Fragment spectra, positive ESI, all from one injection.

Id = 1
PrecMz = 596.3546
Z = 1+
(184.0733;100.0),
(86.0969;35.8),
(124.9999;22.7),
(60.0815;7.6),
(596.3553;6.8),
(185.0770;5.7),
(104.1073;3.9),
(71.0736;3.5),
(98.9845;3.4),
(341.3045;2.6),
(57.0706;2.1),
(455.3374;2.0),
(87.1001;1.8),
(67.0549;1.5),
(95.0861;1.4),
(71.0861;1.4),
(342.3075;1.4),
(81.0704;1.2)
Likely the lipid PC 20:1;O2 (C28H54NO10P, [M+H]+). Confidence 0.78. RT = 3.2 min

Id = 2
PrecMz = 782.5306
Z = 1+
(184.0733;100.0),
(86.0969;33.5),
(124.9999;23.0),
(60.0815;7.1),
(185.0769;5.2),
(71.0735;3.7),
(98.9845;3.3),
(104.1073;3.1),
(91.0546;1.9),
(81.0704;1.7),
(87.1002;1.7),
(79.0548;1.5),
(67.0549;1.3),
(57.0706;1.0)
Tentative composition C43H77NO9P+. RT = 3.2 min

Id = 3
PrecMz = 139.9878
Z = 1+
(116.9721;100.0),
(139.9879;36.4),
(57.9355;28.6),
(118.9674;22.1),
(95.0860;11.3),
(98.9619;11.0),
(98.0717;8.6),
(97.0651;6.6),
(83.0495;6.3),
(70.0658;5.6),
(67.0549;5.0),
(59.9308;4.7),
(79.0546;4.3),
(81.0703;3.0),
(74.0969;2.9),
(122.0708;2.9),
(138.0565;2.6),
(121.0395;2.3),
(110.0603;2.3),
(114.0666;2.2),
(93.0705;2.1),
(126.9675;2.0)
Likely inorganic or metal-containing ion. Confidence 0.80. RT = 3.2 min

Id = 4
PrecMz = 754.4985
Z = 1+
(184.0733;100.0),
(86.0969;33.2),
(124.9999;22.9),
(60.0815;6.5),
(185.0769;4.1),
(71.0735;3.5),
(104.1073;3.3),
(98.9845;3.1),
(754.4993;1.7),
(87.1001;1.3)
Low-mass fragments fit 86.0969 C5H12N+, 60.0815 C3H10N+. RT = 3.2 min

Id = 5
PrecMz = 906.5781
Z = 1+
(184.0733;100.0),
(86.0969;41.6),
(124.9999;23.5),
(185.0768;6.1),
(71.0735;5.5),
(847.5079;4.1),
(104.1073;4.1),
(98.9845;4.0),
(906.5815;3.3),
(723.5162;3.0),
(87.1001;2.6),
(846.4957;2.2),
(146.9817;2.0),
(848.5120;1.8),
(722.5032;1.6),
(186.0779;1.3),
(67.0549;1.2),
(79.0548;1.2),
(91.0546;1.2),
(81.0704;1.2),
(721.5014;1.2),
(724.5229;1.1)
Tentative composition C48H86NNaO11P+. This ion alone may not settle the call. Confidence 0.67. RT = 3.2 min

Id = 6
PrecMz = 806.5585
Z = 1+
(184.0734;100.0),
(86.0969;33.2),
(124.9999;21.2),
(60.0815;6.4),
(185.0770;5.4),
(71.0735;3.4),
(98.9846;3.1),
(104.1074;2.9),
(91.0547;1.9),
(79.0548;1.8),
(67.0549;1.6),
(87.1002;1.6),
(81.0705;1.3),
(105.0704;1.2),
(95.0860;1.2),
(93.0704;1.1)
Tentatively the lipid PC 38:7 (C46H78NO8P, [M+H]+). What was isolated is the M+2 isotope of that ion. Confidence 0.60. RT = 3.2 min

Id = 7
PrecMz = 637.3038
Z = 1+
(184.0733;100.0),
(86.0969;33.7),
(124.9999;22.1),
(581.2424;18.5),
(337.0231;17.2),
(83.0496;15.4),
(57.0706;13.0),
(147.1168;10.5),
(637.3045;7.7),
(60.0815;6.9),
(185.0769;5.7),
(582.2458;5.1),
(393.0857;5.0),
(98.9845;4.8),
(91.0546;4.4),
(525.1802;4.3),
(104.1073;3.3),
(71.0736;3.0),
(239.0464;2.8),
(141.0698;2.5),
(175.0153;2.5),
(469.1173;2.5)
Neutral losses: C4H8 to 581.2424. Low-mass fragments fit 86.0969 C5H12N+, 83.0496 C5H7O+, 57.0706 C4H9+. RT = 3.2 min

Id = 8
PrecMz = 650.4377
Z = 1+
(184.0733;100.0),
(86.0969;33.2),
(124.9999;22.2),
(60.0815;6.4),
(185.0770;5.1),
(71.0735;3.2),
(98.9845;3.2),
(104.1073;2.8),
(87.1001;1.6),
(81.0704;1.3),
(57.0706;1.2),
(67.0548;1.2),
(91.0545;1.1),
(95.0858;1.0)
Likely the lipid PC 25:1;O (C33H65NO9P, [M]+). Confidence 0.70. RT = 3.2 min

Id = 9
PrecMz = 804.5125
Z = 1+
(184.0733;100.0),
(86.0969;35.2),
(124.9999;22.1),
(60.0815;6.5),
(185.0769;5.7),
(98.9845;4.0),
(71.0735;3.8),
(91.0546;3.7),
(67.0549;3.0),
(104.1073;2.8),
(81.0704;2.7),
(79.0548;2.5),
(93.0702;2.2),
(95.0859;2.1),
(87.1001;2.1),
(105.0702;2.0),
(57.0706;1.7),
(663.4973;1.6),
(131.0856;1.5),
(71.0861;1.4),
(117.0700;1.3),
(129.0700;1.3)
Tentative composition C43H76NNaO9P+. Likely class: Glycerophospholipids. This ion alone may not settle the call. Confidence 0.79. RT = 3.2 min

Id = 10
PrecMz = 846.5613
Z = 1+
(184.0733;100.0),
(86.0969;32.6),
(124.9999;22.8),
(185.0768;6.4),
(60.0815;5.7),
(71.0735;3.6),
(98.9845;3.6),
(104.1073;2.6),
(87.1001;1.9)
Tentatively the lipid PC 40:7;O2 (C48H82NO10P, [M+H-H2O]+). Confidence 0.67. RT = 3.2 min

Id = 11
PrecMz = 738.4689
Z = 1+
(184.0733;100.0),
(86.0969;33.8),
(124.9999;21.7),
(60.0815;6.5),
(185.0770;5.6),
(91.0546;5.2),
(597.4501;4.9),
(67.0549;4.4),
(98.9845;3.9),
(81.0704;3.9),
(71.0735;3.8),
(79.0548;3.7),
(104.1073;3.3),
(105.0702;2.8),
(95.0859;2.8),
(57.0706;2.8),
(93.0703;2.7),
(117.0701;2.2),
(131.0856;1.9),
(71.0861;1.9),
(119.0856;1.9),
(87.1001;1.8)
Tentative composition C40H69NO9P+. This ion alone may not settle the call. Confidence 0.55. RT = 3.3 min

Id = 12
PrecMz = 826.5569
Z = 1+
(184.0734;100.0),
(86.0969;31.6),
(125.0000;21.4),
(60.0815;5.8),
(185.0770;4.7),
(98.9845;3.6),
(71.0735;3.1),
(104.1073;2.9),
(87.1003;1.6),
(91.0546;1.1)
Low-mass fragments fit 86.0969 C5H12N+, 60.0815 C3H10N+. RT = 3.3 min

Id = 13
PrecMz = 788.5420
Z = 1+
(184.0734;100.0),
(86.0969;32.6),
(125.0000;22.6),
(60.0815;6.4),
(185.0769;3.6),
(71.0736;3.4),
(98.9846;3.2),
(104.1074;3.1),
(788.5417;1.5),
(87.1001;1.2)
Likely the lipid PS 36:2 (C42H78NO10P, [M+H]+). Confidence 0.84. RT = 3.3 min

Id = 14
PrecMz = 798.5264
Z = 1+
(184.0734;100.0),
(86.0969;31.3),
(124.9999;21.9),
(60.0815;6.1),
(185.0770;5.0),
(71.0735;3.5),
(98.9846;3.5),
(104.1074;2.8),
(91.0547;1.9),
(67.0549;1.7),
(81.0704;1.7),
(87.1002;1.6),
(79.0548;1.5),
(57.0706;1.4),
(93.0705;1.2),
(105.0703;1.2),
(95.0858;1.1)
Low-mass fragments fit 86.0969 C5H12N+, 60.0815 C3H10N+. RT = 3.3 min

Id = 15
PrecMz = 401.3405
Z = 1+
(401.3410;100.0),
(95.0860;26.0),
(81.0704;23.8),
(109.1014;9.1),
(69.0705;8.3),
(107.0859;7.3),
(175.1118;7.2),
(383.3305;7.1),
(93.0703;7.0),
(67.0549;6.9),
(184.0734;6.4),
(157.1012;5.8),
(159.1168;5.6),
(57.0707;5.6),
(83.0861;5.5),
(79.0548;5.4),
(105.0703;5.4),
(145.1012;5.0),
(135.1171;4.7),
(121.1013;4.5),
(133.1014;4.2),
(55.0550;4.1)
Neutral losses: H2O to 383.3305. Low-mass fragments fit 109.1014 C8H13+, 95.0860 C7H11+, 81.0704 C6H9+. RT = 3.3 min

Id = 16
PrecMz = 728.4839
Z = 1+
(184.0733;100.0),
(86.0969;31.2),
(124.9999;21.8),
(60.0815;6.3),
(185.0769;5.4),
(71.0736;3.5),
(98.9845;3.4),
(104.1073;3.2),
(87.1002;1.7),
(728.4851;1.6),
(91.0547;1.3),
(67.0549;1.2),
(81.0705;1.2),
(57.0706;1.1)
Low-mass fragments fit 86.0969 C5H12N+, 60.0815 C3H10N+. RT = 3.3 min

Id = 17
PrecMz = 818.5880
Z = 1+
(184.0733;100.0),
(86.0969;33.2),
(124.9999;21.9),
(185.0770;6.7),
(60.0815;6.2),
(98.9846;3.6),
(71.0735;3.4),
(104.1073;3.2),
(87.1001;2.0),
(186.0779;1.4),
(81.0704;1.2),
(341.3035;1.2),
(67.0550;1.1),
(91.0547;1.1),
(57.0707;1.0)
Tentatively the lipid PC 36:2;O2 (C44H84NO10P, [M+H]+). Confidence 0.68. RT = 3.3 min

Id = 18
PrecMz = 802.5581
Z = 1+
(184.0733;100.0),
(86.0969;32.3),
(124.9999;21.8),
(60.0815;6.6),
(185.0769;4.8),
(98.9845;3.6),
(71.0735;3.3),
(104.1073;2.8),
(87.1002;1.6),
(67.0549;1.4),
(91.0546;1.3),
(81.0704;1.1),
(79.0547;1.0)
Low-mass fragments fit 86.0969 C5H12N+, 60.0815 C3H10N+. RT = 3.3 min

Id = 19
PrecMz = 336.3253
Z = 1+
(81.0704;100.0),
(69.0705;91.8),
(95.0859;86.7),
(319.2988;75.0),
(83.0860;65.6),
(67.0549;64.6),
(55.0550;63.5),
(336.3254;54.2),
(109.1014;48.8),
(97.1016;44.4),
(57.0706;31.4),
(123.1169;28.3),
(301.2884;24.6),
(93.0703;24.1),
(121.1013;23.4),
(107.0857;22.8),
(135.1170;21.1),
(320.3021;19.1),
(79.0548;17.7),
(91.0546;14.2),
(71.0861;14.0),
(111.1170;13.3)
Tentatively the lipid FA 22:2 amide (C22H41NO, [M+H]+). Confidence 0.61. RT = 3.3 min

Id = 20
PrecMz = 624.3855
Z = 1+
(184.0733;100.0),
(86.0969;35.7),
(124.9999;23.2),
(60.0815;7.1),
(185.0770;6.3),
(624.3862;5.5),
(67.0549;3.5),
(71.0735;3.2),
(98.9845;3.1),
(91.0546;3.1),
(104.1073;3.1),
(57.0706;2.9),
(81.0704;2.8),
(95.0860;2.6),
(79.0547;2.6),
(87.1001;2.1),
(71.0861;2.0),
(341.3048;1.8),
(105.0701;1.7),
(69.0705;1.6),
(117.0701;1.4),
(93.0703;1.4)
Tentatively the lipid PC 22:1;O2 (C30H58NO10P, [M+H]+). Confidence 0.86. RT = 3.3 min

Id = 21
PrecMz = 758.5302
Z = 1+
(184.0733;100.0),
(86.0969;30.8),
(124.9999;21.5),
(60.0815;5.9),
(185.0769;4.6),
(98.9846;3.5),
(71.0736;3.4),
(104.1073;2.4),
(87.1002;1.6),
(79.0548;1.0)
Tentative composition C41H77NO9P+. Confidence 0.68. RT = 3.3 min

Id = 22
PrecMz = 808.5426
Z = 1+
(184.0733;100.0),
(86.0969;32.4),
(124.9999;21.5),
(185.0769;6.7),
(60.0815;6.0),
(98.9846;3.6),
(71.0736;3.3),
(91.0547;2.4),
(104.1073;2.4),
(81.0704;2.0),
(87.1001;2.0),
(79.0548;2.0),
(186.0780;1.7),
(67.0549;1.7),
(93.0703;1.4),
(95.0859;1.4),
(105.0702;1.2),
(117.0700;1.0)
Tentative composition C45H79NO9P+. RT = 3.3 min

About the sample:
Source: Mus musculus
MS platform: Q Exactive
Preparation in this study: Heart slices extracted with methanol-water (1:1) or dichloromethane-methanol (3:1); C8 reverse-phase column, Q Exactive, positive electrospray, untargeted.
This injection: method: C8 column, positive mode, Q Exactive; material: heart slices; extract: methanol-water (1:1); latitude and longitude as deposited: 35.19 N, 97.44 W
Study: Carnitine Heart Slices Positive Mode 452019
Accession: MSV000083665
